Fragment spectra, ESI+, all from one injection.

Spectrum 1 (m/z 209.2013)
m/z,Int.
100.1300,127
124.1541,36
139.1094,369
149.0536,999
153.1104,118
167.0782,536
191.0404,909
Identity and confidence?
The ion is C13H25N2+. A better scan would help confirm this. Much of the strong signal is not assigned to this ion. Elutes at 30.9 min.

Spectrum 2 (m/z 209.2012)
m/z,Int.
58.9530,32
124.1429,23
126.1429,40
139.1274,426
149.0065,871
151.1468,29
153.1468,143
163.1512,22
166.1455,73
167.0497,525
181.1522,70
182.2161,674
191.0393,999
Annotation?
The ion is C13H25N2+. A better scan would help confirm this. Much of the strong signal is not assigned to this ion. Elutes at 30.5 min.

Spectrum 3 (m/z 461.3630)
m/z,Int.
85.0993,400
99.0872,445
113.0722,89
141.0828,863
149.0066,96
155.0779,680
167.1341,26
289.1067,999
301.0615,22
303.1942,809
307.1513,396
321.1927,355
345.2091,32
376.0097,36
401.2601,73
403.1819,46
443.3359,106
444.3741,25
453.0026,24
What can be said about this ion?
Ion formula probably C29H49O4+. Another ion of the same compound would help confirm this. Much of the strong signal is not assigned to this ion. Elutes at 30.6 min.

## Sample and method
Acquired on: LTQ Velos ETD
Method: lipidomics LC-MS/MS positive mode
Run type: blank
Project: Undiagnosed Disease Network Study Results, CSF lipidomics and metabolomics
